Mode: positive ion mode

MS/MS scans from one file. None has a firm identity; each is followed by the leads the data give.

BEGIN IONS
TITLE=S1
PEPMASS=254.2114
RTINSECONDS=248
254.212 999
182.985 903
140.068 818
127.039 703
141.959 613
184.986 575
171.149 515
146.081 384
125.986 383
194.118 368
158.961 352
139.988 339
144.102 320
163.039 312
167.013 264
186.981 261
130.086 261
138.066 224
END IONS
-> No confident formula. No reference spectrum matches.

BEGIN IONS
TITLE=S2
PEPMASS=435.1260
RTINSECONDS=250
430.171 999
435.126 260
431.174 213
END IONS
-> Composition C19H24NaO10+; not identified further. A better scan would help confirm this. Some main peaks are unassigned, so the spectrum may be mixed.

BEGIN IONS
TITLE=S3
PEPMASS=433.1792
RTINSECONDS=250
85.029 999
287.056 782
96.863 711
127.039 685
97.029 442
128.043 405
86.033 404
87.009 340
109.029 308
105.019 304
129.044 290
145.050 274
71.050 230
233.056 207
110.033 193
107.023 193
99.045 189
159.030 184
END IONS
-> Small ions: 109.029 C6H5O2+, 105.019 C3H5O4+, 99.045 C5H7O2+, 97.029 C5H5O2+, 87.009 C3H3O3+, 85.029 C4H5O2+. No confident formula. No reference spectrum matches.

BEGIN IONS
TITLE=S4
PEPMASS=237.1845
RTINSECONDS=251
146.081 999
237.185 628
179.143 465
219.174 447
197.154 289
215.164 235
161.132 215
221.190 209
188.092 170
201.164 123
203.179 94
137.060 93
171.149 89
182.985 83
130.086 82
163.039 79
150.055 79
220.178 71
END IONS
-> Precursor loses H2O to 219.174, 2 H2O to 201.164. No confident formula. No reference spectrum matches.

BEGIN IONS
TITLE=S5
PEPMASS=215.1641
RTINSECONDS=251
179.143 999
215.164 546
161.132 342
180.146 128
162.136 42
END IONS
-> Likely formula C12H22O3 ([M+H]+, ion C12H23O3+). Estimated probability 0.90.
Peak formulas, by exact mass: 161.132 C12H17+; 179.143 C12H19O+; 215.164 C12H23O3+ (precursor)

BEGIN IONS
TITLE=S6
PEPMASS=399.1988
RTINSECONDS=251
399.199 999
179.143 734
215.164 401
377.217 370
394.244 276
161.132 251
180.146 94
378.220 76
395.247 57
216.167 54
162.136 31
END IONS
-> Best ion formula, uncertain: C18H32NaO8+. Estimated probability 0.54.
Peak formulas, by exact mass: 161.132 C12H17+; 179.143 C12H19O+; 215.164 C12H23O3+; 399.199 C18H32NaO8+ (precursor)

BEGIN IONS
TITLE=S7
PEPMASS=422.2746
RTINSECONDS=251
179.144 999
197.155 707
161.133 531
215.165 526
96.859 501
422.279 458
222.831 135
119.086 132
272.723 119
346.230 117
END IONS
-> Candidate ion formulas, none certain: C20H40NO8+ (68% of fragment height). Assuming C20H40NO8+: fragments: 215.165 C12H23O3+, 197.155 C12H21O2+, 179.144 C12H19O+, 161.133 C12H17+, 119.086 C9H11+. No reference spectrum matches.

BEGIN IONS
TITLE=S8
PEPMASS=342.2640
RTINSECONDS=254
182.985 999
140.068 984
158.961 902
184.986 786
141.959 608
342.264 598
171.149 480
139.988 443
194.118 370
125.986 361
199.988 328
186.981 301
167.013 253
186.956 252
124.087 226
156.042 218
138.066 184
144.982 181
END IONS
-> Small ions: 138.066 C6H8N3O+, 124.087 C6H10N3+. No confident formula. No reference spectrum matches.

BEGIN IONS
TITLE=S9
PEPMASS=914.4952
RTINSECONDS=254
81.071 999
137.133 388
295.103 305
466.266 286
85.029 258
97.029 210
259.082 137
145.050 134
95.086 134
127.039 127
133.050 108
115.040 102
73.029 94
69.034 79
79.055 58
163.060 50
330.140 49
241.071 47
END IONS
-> Best ion formula, uncertain: C42H76NO20+. Estimated probability 0.51.
Peak formulas, by exact mass: 69.034 C4H5O+; 73.029 C3H5O2+; 79.055 C6H7+; 81.071 C6H9+; 85.029 C4H5O2+; 95.086 C7H11+; 97.029 C5H5O2+; 115.040 C5H7O3+; 127.039 C6H7O3+; 133.050 C5H9O4+; 137.133 C10H17+; 145.050 C6H9O4+; 163.060 C6H11O5+; 241.071 C11H13O6+; 259.082 C11H15O7+; 295.103 C11H19O9+; 330.140 C11H24NO10+; 466.266 C21H40NO10+

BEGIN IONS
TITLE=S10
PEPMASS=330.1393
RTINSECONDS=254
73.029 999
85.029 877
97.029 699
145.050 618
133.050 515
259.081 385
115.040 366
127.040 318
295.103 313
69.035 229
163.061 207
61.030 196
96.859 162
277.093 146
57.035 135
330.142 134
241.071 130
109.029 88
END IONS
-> Tentatively Glcp-(1<->1)-Xylp, OCC1OC(OC2OCC(O)C(O)C2O)C(O)C(O)C1O or a related isomer (C11H20O10, [M+NH4]+). Estimated probability 0.51.
Peak formulas, by exact mass: 57.035 C3H5O+; 61.030 C2H5O2+; 69.035 C4H5O+; 73.029 C3H5O2+; 85.029 C4H5O2+; 97.029 C5H5O2+; 109.029 C6H5O2+; 115.040 C5H7O3+; 127.040 C6H7O3+; 133.050 C5H9O4+; 145.050 C6H9O4+; 163.061 C6H11O5+; 241.071 C11H13O6+; 277.093 C11H17O8+; 295.103 C11H19O9+; 330.142 C11H24NO10+ (precursor)
Ranked candidates for C11H20O10 [M+NH4]+: Vicianose, OC1COC(OCC2OC(O)C(O)C(O)C2O)C(O)C1O, p=0.14; Glcp-(1<->1)-Xylp, OCC1OC(OC2OCC(O)C(O)C2O)C(O)C(O)C1O, p=0.07; Galactose-beta-1,4-xylose, OCC1OC(OC2COC(O)C(O)C2O)C(O)C(O)C1O, p=0.07; sambubiose, OCC1OC(O)C(OC2OCC(O)C(O)C2O)C(O)C1O, p=0.04; beta-Gal-(1->3)-Ara, OCC1OC(OC2C(O)COC(O)C2O)C(O)C(O)C1O, p=0.04; other, p=0.64

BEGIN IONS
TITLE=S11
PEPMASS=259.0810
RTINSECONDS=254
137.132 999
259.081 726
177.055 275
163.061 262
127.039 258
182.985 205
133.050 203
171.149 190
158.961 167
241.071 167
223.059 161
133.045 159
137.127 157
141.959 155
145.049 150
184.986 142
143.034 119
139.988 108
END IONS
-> Precursor loses H2O to 241.071, C5H8O4 to 127.039. No confident formula. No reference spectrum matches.

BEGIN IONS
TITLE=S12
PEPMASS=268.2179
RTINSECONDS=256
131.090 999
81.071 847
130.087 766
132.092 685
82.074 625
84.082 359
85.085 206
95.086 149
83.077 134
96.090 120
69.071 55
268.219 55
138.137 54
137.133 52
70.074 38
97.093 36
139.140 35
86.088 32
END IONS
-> No confident formula. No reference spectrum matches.

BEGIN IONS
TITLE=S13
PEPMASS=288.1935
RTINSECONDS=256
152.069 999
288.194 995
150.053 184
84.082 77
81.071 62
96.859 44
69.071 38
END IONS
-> Likely formula C16H27NO2 ([M+Na]+, ion C16H27NNaO2+). This ion alone may not settle the call. Estimated probability 0.86.
Peak formulas, by exact mass: 81.071 C6H9+; 84.082 C5H10N+; 150.053 C6H9NNaO2+; 152.069 C6H11NNaO2+; 288.194 C16H27NNaO2+ (precursor)

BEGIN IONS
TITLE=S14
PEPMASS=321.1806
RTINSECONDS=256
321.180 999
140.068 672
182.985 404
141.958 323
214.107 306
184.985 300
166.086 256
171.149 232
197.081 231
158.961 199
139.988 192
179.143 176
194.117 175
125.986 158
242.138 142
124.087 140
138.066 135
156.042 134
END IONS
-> Small ions: 124.087 C6H10N3+. No confident formula. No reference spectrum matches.

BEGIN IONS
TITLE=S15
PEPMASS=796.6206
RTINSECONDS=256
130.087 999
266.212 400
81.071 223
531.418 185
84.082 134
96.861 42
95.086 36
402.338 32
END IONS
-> Small ions: 130.087 C6H12NO2+, 84.082 C5H10N+, 81.071 C6H9+. No confident formula. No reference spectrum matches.
